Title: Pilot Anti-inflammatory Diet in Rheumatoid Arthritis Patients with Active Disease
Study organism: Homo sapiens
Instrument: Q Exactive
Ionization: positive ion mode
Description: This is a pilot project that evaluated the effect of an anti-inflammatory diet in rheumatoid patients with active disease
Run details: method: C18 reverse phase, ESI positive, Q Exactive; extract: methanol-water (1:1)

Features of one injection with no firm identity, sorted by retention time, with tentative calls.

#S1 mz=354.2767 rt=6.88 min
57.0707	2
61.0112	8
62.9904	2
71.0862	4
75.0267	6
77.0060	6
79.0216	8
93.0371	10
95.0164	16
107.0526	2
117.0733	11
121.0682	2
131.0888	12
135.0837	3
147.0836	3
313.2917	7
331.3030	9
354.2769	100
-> By mass alone: 71.0862 C5H11+. No formula scored well. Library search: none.

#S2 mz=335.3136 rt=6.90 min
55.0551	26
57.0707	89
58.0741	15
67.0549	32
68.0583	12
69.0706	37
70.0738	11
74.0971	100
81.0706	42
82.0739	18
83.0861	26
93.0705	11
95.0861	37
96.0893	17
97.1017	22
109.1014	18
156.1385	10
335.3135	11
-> Composition C22H40NO+; not identified further. The selected precursor is its M+1 isotope peak. Estimated probability 0.91.

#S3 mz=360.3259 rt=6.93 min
55.0550	6	C4H7+
57.0708	19	C4H9+
67.0550	25	C5H7+
69.0705	13	C5H9+
74.0970	8	C4H12N+
79.0548	10	C6H7+
81.0706	25	C6H9+
83.0862	5	C6H11+
86.0969	10	C5H12N+
93.0704	13	C7H9+
95.0860	20	C7H11+
105.0702	5	C8H9+
107.0860	11	C8H11+
109.1017	13	C8H13+
121.1016	18	C9H13+
135.1168	14	C10H15+
287.2375	5	C20H31O+ loss of C4H11N
360.3262	100	precursor
-> Likely formula C24H41NO ([M+H]+, ion C24H42NO+). Estimated probability 0.91.

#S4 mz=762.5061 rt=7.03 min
60.0815	3
67.0549	1
81.0705	2
86.0970	13	C5H12N+
87.1004	2
95.0859	1
104.1073	1
120.9664	7
125.0001	5
164.0085	7	C2H8NNaO4P+
184.0735	100
185.0770	19
186.0779	6
621.4819	1
-> Best ion formula, uncertain: C41H74NNaO8P+. Estimated probability 0.78.

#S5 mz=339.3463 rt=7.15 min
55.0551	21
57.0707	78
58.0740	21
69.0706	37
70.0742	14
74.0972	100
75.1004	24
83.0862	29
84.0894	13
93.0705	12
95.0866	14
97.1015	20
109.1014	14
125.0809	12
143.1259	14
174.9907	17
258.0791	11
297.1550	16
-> By mass alone: 109.1014 C8H13+, 97.1015 C7H13+, 93.0705 C7H9+, 83.0862 C6H11+, 69.0706 C5H9+. No formula scored well. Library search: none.

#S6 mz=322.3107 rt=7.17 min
57.0706	1
69.0706	10	C5H9+
83.0862	1	C6H11+
84.0814	2	C5H10N+
86.0971	24	C5H12N+
97.1017	1
112.0761	23	C6H10NO+
140.1074	1
154.1227	3	C9H16NO+ loss of C12H24
168.1385	2	C10H18NO+ loss of C11H22
182.1542	1	C11H20NO+ loss of C10H20
196.1694	1
322.3106	100	precursor
-> A weak lead: FA 16:1 amide of piperidine, C21H39NO, [M+H]+. Estimated probability 0.66.

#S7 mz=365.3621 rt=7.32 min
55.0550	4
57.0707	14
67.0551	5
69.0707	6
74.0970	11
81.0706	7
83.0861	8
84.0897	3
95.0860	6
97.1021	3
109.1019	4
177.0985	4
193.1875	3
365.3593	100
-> By mass alone: 109.1019 C8H13+, 95.0860 C7H11+, 83.0861 C6H11+, 81.0706 C6H9+, 74.0970 C4H12N+. No formula scored well. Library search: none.

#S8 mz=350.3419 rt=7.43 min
57.0707	1
69.0706	7	C5H9+
83.0862	1
84.0814	2	C5H10N+
86.0970	25	C5H12N+
97.1018	1
112.0760	17	C6H10NO+
140.1067	1
154.1226	3	C9H16NO+ loss of C14H28
168.1383	2	C10H18NO+ loss of C13H26
182.1543	1	C11H20NO+ loss of C12H24
196.1697	1	C12H22NO+ loss of C11H22
210.1852	1
350.3417	100	precursor
-> A weak lead: FA 18:1 amide of piperidine, C23H43NO, [M+H]+. Estimated probability 0.50.

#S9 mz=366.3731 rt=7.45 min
57.0707	23	C4H9+
69.0705	5	C5H9+
71.0863	5	C5H11+
74.0971	39	C4H12N+
81.0704	3	C6H9+
83.0862	6	C6H11+
85.1018	2	C6H13+
86.0607	2	C4H8NO+
95.0861	2	C7H11+
97.1016	4	C7H13+
100.0760	2	C5H10NO+
142.1231	3	C8H16NO+
156.1385	5	C9H18NO+
170.1541	4	C10H20NO+ loss of C14H28
184.1698	3	C11H22NO+ loss of C13H26
296.2942	2
310.3099	2
366.3731	100	precursor
-> Likely formula C24H47NO ([M+H]+, ion C24H48NO+). Likely class: Fatty Acyls. Estimated probability 0.92.
Possible structures for C24H47NO [M+H]+ (probability): CCCCCCCCC=CCCCCCCCCCC(=O)NCCCC (in silico): 12%; none of these: 88%

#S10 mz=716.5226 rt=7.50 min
66.0200	6
66.9101	6
144.8373	8
306.2792	100	C20H36NO+
357.6683	8
379.2308	8
381.3380	8	C24H45O3+
425.9232	7
523.7242	9
-> Best ion formula, uncertain: C39H75NO8P+. Estimated probability 0.86.
Possible structures for C39H74NO8P [M+H]+ (probability): LNAPE 16:0/N-18:2, CCCCCC=CCC=CCCCCCCCC(=O)NCCOP(=O)(O)OCC(O)COC(=O)CCCCCCCCCCCCCCC: 17%; CCCCCC=CCC=CCCCCCCCC(=O)NCCOP(=O)(O)OCC(COCCCCCCCCCCCCCC)OC(C)=O: 10%; CCCCCC=CCC=CCCCCCCCC(=O)NCCOP(=O)(O)OCC(COCCCCCCCCCCC(C)C)OC(=O)CC: 8%; none of these: 65%

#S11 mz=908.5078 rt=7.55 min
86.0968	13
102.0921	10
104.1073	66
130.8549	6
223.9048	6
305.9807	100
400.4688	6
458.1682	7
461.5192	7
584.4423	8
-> By mass alone: 104.1073 C5H14NO+, 102.0921 C5H12NO+, 86.0968 C5H12N+. No formula scored well. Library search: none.

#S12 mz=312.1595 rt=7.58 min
69.0706	16	C5H9+
75.0760	3
84.0813	6	C5H10N+ tetrahydropyridinium (piperidine type)
112.0760	70	C6H10NO+ (*C(=O)N1CCCCC1)
131.0496	9	C9H7O+ loss of C10H15NO2
137.8656	3
141.0696	15	C11H9+ loss of C8H13NO3
161.0595	4	C10H9O2+ loss of C9H13NO
164.1075	6	C10H14NO+ (*C=CC=CC(=O)N1CCCCC1)
169.0650	58	C12H9O+ loss of C7H13NO2
178.1434	3
197.0598	14	C13H9O2+ loss of C6H13NO
199.0754	21	C13H11O2+ (*C=CC=CC=Cc1ccc2c(c1)OCO2)
227.0704	100	C14H11O3+ (*C(=O)C=CC=CC=Cc1ccc2c(c1)OCO2)
312.1575	24	precursor
-> [M+H]+ of C19H21NO3, probably Piperettine, O=C(C=CC=CC=Cc1ccc2c(c1)OCO2)N1CCCCC1. Likely class: Benzodioxoles. Estimated probability 0.71.
Possible structures for C19H21NO3 [M+H]+ (probability): Piperettine, O=C(C=CC=CC=Cc1ccc2c(c1)OCO2)N1CCCCC1: 71%; none of these: 29%

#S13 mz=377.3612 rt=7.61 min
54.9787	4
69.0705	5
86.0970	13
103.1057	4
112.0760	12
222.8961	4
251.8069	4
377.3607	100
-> A weak lead: FA 20:2 amide of piperidine, C25H45NO, [M+H]+. The selected precursor is its M+1 isotope peak. Estimated probability 0.57.

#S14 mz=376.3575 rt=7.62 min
55.0550	2	C4H7+
67.0549	1	C5H7+
69.0705	6	C5H9+
81.0705	3	C6H9+
83.0862	1	C6H11+
84.0813	2	C5H10N+
84.9723	1
86.0970	18	C5H12N+
95.0860	3	C7H11+
97.1017	1	C7H13+
107.0857	1
109.1017	1	C8H13+
112.0760	11	C6H10NO+
126.9374	1
250.2157	1
376.3574	100	precursor
-> A weak lead: FA 20:2 amide of piperidine, C25H45NO, [M+H]+. Estimated probability 0.63.

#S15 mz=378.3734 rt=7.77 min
56.9422	1
69.0708	6	C5H9+
84.0816	1	C5H10N+
86.0970	25	C5H12N+
112.0761	14	C6H10NO+
154.1229	2	C9H16NO+
158.8381	1
364.7989	1
378.3733	100	precursor
-> A weak lead: FA 20:1 amide of piperidine, C25H47NO, [M+H]+. Estimated probability 0.59.

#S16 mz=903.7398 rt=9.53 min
55.0551	31	C4H7+
57.0708	16	C4H9+
67.0550	69	C5H7+
69.0706	50	C5H9+
79.0549	32	C6H7+
81.0706	100	C6H9+
83.0863	24	C6H11+
91.0549	15	C7H7+
93.0707	35	C7H9+
95.0860	94	C7H11+
97.1018	19	C7H13+
107.0859	27	C8H11+
109.1014	51	C8H13+
121.1015	28	C9H13+
123.1168	19	C9H15+
135.1172	22	C10H15+
149.1320	15	C11H17+
903.7426	17	precursor
-> Likely formula C57H100O6 ([M+Na]+, ion C57H100NaO6+). This scan alone may not settle the call. Estimated probability 0.81.

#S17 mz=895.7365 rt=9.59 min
55.0550	10	C4H7+
57.0707	25	C4H9+
67.0552	29	C5H7+
69.0706	21	C5H9+
71.0863	15	C5H11+
79.0550	15	C6H7+
81.0704	52	C6H9+
83.0860	19	C6H11+
85.1018	15	C6H13+
95.0861	51	C7H11+
97.1016	11	C7H13+
109.1018	31	C8H13+
121.1012	13	C9H13+
123.1171	15	C9H15+
321.2399	100	C18H34NaO3+
615.4949	15
639.4952	10	C39H68NaO5+
895.7270	21
-> Best ion formula, uncertain: C55H100NaO7+.

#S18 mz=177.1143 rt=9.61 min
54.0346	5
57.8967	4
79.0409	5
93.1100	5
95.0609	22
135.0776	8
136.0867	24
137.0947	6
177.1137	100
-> By mass alone: 136.0867 C7H10N3+, 95.0609 C5H7N2+. No formula scored well. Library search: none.

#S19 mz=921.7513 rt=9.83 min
55.0550	26	C4H7+
57.0707	16	C4H9+
67.0549	44	C5H7+
69.0706	37	C5H9+
79.0548	15	C6H7+
81.0705	57	C6H9+
83.0862	30	C6H11+
93.0704	21	C7H9+
95.0861	55	C7H11+
97.1017	15	C7H13+
107.0859	13	C8H11+
109.1015	38	C8H13+
121.1011	18	C9H13+
123.1171	10	C9H15+
321.2399	100	C18H34NaO3+
639.4922	21
641.5092	20
921.7502	34	precursor
-> Best ion formula, uncertain: C57H102NaO7+.

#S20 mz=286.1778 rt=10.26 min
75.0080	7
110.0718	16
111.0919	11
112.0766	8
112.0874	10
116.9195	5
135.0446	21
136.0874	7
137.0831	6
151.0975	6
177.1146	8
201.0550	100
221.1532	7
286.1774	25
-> By mass alone: 136.0874 C7H10N3+, 112.0874 C5H10N3+, 111.0919 C6H11N2+, 110.0718 C5H8N3+, 75.0080 C2H3O3+. No formula scored well. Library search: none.
